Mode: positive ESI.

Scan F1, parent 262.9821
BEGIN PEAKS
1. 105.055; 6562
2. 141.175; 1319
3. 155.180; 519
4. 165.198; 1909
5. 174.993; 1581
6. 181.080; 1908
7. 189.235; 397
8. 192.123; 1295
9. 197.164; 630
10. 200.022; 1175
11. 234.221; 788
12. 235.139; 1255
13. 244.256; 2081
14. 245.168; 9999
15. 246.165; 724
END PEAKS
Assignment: No annotation. Elutes at 197 s.

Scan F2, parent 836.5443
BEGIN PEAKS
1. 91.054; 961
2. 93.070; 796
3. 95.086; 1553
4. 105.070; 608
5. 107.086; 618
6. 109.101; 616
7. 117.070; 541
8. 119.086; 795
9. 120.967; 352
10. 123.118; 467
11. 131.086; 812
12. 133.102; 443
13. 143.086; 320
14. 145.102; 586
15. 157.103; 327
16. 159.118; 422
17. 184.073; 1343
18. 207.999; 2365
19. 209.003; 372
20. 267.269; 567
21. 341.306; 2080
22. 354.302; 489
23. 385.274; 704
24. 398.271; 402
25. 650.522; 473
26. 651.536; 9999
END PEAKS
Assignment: A weak lead: PS 40:6, C46H78NO10P, [M+H]+. Confidence 0.69. Elutes at 1050 s.
Peak assignments: 398.271 C25H36NO3+ | 385.274 C25H37O3+ | 354.302 C21H40NO3+ | 341.306 C21H41O3+ | 267.269 C18H35O+ | 184.073 C5H15NO4P+ | 159.118 C12H15+ | 145.102 C11H13+ | 133.102 C10H13+ | 131.086 C10H11+ | 123.118 C9H15+ | 119.086 C9H11+ | 117.070 C9H9+ | 109.101 C8H13+ | 107.086 C8H11+ | 105.070 C8H9+ | 95.086 C7H11+ | 93.070 C7H9+ | 91.054 C7H7+

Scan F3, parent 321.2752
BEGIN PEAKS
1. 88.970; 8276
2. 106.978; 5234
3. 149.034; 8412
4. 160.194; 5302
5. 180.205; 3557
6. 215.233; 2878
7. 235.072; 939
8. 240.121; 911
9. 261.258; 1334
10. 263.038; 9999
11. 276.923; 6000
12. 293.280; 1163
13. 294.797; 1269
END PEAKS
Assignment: Losses from the precursor: CO to 293.280. Elutes at 306 s.

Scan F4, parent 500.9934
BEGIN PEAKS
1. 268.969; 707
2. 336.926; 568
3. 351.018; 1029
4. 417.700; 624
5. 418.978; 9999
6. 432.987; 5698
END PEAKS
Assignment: Likely inorganic or metal-containing ion. Confidence 0.65. Elutes at 160 s.

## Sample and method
Source: Homo sapiens
MS platform: LTQ Orbitrap Velos
This injection: treatment: empty vector control (PLVX); strain: HEK293T; material: cells; time: 48 h
Study: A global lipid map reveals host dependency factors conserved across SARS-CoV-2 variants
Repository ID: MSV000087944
